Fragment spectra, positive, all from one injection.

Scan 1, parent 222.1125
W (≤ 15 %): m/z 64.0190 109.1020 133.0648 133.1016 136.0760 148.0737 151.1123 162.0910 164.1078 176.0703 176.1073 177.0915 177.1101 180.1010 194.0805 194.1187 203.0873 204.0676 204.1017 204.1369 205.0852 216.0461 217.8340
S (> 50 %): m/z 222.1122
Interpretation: Likely formula C12H15NO3 ([M+H]+, ion C12H16NO3+). Elutes at 205 s.
Peak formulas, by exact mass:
222.1122 C12H16NO3+ precursor
204.1017 C12H14NO2+ (H2O lost)
194.1187 C11H16NO2+ (CO lost)
177.0915 C11H13O2+ (CH3NO lost)
176.1073 C11H14NO+ (CH2O2 lost)
176.0703 C10H10NO2+ (C2H6O lost)
164.1078 C10H14NO+ (C2H2O2 lost)
162.0910 C10H12NO+ (C2H4O2 lost)
151.1123 C10H15O+ (C2HNO2 lost)
136.0760 C8H10NO+ (C4H6O2 lost)
133.1016 C10H13+ (C2H3NO3 lost)
133.0648 C9H9O+ (C3H7NO2 lost)
109.1020 C8H13+ (C4H3NO3 lost)
64.0190 C4H2N+ (C8H14O3 lost)

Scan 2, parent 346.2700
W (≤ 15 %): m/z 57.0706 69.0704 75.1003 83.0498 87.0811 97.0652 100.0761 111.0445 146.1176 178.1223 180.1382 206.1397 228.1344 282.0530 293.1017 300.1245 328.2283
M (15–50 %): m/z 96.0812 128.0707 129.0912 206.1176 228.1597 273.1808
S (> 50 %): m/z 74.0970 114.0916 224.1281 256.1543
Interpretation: Tentative composition C17H36N3O4+. This scan alone may not settle the call. Elutes at 206 s.
Peak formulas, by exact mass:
228.1597 C12H22NO3+ (C5H14N2O lost)
180.1382 C11H18NO+ (C6H18N2O3 lost)
178.1223 C11H16NO+ (C6H20N2O3 lost)
146.1176 C7H16NO2+
129.0912 C7H13O2+
128.0707 C6H10NO2+
114.0916 C6H12NO+
111.0445 C6H7O2+
100.0761 C5H10NO+
97.0652 C6H9O+
96.0812 C6H10N+
74.0970 C4H12N+
69.0704 C5H9+
57.0706 C4H9+

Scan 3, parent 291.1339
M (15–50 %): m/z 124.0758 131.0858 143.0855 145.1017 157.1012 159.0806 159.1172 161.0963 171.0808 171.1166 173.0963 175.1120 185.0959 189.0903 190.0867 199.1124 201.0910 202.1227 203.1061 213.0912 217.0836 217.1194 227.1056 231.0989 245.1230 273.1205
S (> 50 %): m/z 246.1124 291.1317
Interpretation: Precursor loses CH3NO to 246.1124. Small ions: 173.0963 C12H13O+, 161.0963 C11H13O+, 159.1172 C12H15+, 159.0806 C11H11O+, 157.1012 C12H13+, 145.1017 C11H13+, 143.0855 C11H11+, 131.0858 C10H11+, 124.0758 C7H10NO+. No confident formula. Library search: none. Elutes at 210 s.

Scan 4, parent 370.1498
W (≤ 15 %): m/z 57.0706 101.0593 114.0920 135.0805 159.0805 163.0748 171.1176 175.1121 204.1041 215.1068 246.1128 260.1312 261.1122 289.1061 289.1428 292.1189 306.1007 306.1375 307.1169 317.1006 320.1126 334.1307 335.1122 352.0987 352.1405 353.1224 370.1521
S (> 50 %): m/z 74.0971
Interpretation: Tentative composition C17H24NO8+. Elutes at 210 s.
Peak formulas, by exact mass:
370.1521 C17H24NO8+ precursor
352.1405 C17H22NO7+ (H2O lost)
292.1189 C15H18NO5+ (C2H6O3 lost)
261.1122 C15H17O4+ (C2H7NO4 lost)
246.1128 C14H16NO3+ (C3H8O5 lost)
215.1068 C14H15O2+ (C3H9NO6 lost)
175.1121 C12H15O+ (C5H9NO7 lost)
171.1176 C13H15+ (C4H9NO8 lost)
159.0805 C11H11O+
114.0920 C6H12NO+
74.0971 C4H12N+
57.0706 C4H9+

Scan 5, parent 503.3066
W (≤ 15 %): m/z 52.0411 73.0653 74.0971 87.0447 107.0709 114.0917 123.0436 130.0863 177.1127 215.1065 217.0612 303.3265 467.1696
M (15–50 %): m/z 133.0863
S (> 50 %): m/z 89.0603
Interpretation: [M+H]+ of C22H46O12, probably undecaethylene glycol, OCCOCCOCCOCCOCCOCCOCCOCCOCCOCCOCCO. Class: Organooxygen compounds. Elutes at 214 s.
Peak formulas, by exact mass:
177.1127 C8H17O4+ (*CCOCCOCCOCCO)
133.0863 C6H13O3+ (*CCOCCOCCO)
89.0603 C4H9O2+ (*CCOCCO)
87.0447 C4H7O2+
Possible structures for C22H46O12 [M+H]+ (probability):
undecaethylene glycol, OCCOCCOCCOCCOCCOCCOCCOCCOCCOCCOCCO 0.84
none of these 0.16

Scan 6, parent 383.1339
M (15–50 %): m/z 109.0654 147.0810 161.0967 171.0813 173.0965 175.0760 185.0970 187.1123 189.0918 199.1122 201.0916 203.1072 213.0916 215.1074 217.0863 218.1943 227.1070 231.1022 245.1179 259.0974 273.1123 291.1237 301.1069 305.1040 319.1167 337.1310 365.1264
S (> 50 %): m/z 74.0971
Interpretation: Likely formula C18H22O9 ([M+H]+, ion C18H23O9+). Elutes at 214 s.
Peak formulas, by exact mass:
291.1237 C16H19O5+ (C2H4O4 lost)
273.1123 C16H17O4+ (C2H6O5 lost)
259.0974 C15H15O4+ (C3H8O5 lost)
245.1179 C15H17O3+ (C3H6O6 lost)
231.1022 C14H15O3+ (C4H8O6 lost)
227.1070 C15H15O2+ (C3H8O7 lost)
217.0863 C13H13O3+ (C5H10O6 lost)
215.1074 C14H15O2+ (C4H8O7 lost)
213.0916 C14H13O2+ (C4H10O7 lost)
203.1072 C13H15O2+ (C5H8O7 lost)
201.0916 C13H13O2+ (C5H10O7 lost)
199.1122 C14H15O+ (C4H8O8 lost)
189.0918 C12H13O2+ (C6H10O7 lost)
187.1123 C13H15O+ (C5H8O8 lost)
185.0970 C13H13O+ (C5H10O8 lost)
175.0760 C11H11O2+
173.0965 C12H13O+
171.0813 C12H11O+
161.0967 C11H13O+
147.0810 C10H11O+
109.0654 C7H9O+

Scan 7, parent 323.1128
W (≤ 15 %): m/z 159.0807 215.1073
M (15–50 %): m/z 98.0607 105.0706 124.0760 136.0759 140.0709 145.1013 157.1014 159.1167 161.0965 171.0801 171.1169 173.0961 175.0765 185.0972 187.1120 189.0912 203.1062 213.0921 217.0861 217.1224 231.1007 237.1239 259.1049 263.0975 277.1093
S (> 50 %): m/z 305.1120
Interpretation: Precursor loses CH2O2 to 277.1093. Small ions: 173.0961 C12H13O+, 157.1014 C12H13+, 145.1013 C11H13+, 140.0709 C7H10NO2+, 136.0759 C8H10NO+, 124.0760 C7H10NO+, 105.0706 C8H9+, 98.0607 C5H8NO+. Commonly read as 136.0759 (tyrosine immonium), though other structures fit. No confident formula. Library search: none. Elutes at 215 s.

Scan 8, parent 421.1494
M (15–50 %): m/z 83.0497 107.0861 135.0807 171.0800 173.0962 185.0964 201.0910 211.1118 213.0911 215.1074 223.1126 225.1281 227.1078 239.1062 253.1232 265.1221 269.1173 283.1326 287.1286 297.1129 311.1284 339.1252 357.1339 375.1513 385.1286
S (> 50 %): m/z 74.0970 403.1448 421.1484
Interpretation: Tentative composition C21H25O9+. Elutes at 215 s.
Peak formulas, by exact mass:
421.1484 C21H25O9+ precursor
385.1286 C21H21O7+ (2 H2O lost)
357.1339 C20H21O6+ (CH2O2 + H2O lost)
311.1284 C19H19O4+ (C2H6O5 lost)
297.1129 C18H17O4+ (C3H8O5 lost)
287.1286 C17H19O4+ (C4H6O5 lost)
269.1173 C17H17O3+ (C4H8O6 lost)
253.1232 C17H17O2+ (C4H8O7 lost)
227.1078 C15H15O2+ (C6H10O7 lost)
225.1281 C16H17O+ (C5H8O8 lost)
223.1126 C16H15O+ (C5H10O8 lost)
215.1074 C14H15O2+
213.0911 C14H13O2+
211.1118 C15H15O+
201.0910 C13H13O2+
185.0964 C13H13O+
173.0962 C12H13O+
135.0807 C9H11O+
107.0861 C8H11+
83.0497 C5H7O+

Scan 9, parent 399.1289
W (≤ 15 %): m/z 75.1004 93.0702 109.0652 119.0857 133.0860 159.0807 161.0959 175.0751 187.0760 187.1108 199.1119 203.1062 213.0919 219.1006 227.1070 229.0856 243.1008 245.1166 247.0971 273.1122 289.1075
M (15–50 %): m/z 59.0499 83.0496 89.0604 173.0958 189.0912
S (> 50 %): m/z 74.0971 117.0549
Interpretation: Tentative composition C18H23O10+. This scan alone may not settle the call. Elutes at 215 s.
Peak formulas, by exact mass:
289.1075 C16H17O5+ (C2H6O5 lost)
273.1122 C16H17O4+ (C2H6O6 lost)
247.0971 C14H15O4+ (C4H8O6 lost)
227.1070 C15H15O2+ (C3H8O8 lost)
213.0919 C14H13O2+ (C4H10O8 lost)
199.1119 C14H15O+
189.0912 C12H13O2+
187.0760 C12H11O2+
175.0751 C11H11O2+
173.0958 C12H13O+
161.0959 C11H13O+
159.0807 C11H11O+
133.0860 C6H13O3+
119.0857 C9H11+
117.0549 C5H9O3+
109.0652 C7H9O+
93.0702 C7H9+
89.0604 C4H9O2+
83.0496 C5H7O+
59.0499 C3H7O+

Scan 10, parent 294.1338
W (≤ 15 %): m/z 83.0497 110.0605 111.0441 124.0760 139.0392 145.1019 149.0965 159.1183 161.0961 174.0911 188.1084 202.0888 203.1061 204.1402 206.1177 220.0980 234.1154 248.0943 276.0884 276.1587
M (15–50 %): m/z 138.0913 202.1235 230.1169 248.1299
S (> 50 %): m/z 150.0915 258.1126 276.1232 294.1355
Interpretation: Likely formula C15H19NO5 ([M+H]+, ion C15H20NO5+). Elutes at 215 s.
Peak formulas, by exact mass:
294.1355 C15H20NO5+ precursor
276.1232 C15H18NO4+ (H2O lost)
258.1126 C15H16NO3+ (2 H2O lost)
248.1299 C14H18NO3+ (CH2O2 lost)
220.0980 C12H14NO3+ (C3H6O2 lost)
206.1177 C12H16NO2+ (C3H4O3 lost)
202.1235 C13H16NO+ (C2H4O4 lost)
188.1084 C12H14NO+ (C3H6O4 lost)
174.0911 C11H12NO+ (C4H8O4 lost)
161.0961 C11H13O+ (C4H7NO4 lost)
159.1183 C12H15+ (C3H5NO5 lost)
150.0915 C9H12NO+ (C6H8O4 lost)
149.0965 C10H13O+ (C5H7NO4 lost)
145.1019 C11H13+ (C4H7NO5 lost)
139.0392 C7H7O3+ (C8H13NO2 lost)
138.0913 C8H12NO+ (C7H8O4 lost)
124.0760 C7H10NO+ (C8H10O4 lost)
111.0441 C6H7O2+ (C9H13NO3 lost)
110.0605 C6H8NO+ (C9H12O4 lost)
83.0497 C5H7O+

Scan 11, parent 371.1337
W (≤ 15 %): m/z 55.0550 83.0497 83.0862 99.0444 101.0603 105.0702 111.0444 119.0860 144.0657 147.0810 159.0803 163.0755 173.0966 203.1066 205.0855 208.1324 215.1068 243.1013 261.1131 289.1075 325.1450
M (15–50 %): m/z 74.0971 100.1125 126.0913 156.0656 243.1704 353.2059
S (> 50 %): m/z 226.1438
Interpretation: Tentative composition C17H23O9+. This scan alone may not settle the call. Some main peaks are unassigned, so the spectrum may be mixed. Elutes at 216 s.

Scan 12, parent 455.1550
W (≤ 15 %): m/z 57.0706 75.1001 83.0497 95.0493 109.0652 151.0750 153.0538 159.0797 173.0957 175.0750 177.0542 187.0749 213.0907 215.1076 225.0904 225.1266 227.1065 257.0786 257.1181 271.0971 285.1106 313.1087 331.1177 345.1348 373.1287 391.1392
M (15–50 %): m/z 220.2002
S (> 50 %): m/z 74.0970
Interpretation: Tentative composition C21H27O11+. Another ion of the same compound would help confirm this. Some main peaks are unassigned, so the spectrum may be mixed. Elutes at 217 s.

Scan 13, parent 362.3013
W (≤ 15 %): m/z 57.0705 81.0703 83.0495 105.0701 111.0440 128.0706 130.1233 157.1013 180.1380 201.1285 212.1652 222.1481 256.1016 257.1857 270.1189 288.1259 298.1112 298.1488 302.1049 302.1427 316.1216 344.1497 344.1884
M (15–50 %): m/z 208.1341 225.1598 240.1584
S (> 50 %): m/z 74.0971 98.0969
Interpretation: Small ions: 128.0706 C6H10NO2+, 111.0440 C6H7O2+, 105.0701 C8H9+, 98.0969 C6H12N+, 81.0703 C6H9+, 74.0971 C4H12N+. Tentative formulas, best first: C18H40N3O4+ (42% of fragment height). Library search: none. Elutes at 218 s.

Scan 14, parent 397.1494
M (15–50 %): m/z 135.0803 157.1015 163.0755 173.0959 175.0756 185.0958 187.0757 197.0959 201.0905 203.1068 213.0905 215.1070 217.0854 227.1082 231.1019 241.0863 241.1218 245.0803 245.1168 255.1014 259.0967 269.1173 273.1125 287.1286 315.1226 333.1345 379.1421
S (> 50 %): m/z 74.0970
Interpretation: Likely formula C19H24O9 ([M+H]+, ion C19H25O9+). Elutes at 219 s.
Peak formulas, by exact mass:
333.1345 C18H21O6+ (CH2O2 + H2O lost)
287.1286 C17H19O4+ (C2H6O5 lost)
273.1125 C16H17O4+ (C3H8O5 lost)
269.1173 C17H17O3+ (C2H8O6 lost)
259.0967 C15H15O4+ (C4H10O5 lost)
231.1019 C14H15O3+ (C5H10O6 lost)
227.1082 C15H15O2+ (C4H10O7 lost)
215.1070 C14H15O2+ (C5H10O7 lost)
203.1068 C13H15O2+ (C6H10O7 lost)
197.0959 C14H13O+
187.0757 C12H11O2+
185.0958 C13H13O+
175.0756 C11H11O2+
173.0959 C12H13O+
163.0755 C10H11O2+
157.1015 C12H13+
135.0803 C9H11O+

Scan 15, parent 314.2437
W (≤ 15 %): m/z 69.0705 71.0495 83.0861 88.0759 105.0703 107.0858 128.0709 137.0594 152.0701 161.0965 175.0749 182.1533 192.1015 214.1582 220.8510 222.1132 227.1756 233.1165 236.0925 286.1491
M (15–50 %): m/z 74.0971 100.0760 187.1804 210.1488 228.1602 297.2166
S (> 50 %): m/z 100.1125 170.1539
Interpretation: Likely formula C16H31N3O3 ([M+H]+, ion C16H32N3O3+). Elutes at 219 s.
Peak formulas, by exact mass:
228.1602 C12H22NO3+ (C4H10N2 lost)
227.1756 C12H23N2O2+ (C4H9NO lost)
210.1488 C12H20NO2+ (C4H12N2O lost)
187.1804 C10H23N2O+ (C6H9NO2 lost)
170.1539 C10H20NO+ (C6H12N2O2 lost)
161.0965 C11H13O+ (C5H19N3O2 lost)
137.0594 C8H9O2+ (C8H23N3O lost)
128.0709 C6H10NO2+ (C10H22N2O lost)
107.0858 C8H11+
105.0703 C8H9+
100.1125 C6H14N+
100.0760 C5H10NO+
88.0759 C4H10NO+
83.0861 C6H11+
74.0971 C4H12N+
71.0495 C4H7O+
69.0705 C5H9+

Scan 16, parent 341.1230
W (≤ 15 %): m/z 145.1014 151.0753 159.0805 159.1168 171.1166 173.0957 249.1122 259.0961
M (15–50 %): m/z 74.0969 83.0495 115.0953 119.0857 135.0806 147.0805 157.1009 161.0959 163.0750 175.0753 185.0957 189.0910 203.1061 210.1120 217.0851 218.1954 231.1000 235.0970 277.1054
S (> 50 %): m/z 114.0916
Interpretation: Likely formula C16H20O8 ([M+H]+, ion C16H21O8+). Elutes at 220 s.

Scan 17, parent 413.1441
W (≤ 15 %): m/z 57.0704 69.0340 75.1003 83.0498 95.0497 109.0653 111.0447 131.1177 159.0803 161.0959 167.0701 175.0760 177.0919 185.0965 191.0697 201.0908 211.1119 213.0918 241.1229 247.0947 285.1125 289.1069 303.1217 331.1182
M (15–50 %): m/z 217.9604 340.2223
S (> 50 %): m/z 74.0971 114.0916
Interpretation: Composition C19H25O10+; not identified further. This scan alone may not settle the call. Some main peaks are unassigned, so the spectrum may be mixed. Elutes at 220 s.

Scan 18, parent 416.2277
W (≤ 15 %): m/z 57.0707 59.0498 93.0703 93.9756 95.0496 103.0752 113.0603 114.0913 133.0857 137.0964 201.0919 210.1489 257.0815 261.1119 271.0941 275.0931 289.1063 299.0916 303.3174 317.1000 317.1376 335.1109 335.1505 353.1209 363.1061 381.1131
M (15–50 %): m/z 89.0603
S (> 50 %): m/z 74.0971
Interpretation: Tentative formulas, best first: C20H34NO8+ (52% of fragment height). If C20H34NO8+: fragment formulas: 133.0857 C6H13O3+, 89.0603 C4H9O2+, 59.0498 C3H7O+, 57.0707 C4H9+. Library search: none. Elutes at 221 s.

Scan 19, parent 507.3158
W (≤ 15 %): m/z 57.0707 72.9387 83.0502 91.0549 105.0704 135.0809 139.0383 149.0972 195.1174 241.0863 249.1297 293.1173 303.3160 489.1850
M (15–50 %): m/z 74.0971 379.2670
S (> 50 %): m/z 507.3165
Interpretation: Likely formula C24H44N4O6 ([M+Na]+, ion C24H44N4NaO6+). Class: Carboxylic acids and derivatives. Another ion of the same compound would help confirm this. Elutes at 221 s.
Peak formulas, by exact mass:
507.3165 C24H44N4NaO6+ precursor
241.0863 C15H13O3+
195.1174 C15H15+
149.0972 C10H13O+
139.0383 C5H5N3O2+•
135.0809 C9H11O+
105.0704 C8H9+
91.0549 C7H7+
83.0502 C5H7O+
74.0971 C4H12N+
57.0707 C4H9+

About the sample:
Source given for the study: environmental samples
Mass spectrometer: Q Exactive HF
Preparation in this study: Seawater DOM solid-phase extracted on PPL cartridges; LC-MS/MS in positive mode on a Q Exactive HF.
Setting: incubation experiment E1
Material: seawater dissolved organic matter
Extract: PPL solid-phase extraction
Method: LC-MS/MS positive mode, Q Exactive HF
Project: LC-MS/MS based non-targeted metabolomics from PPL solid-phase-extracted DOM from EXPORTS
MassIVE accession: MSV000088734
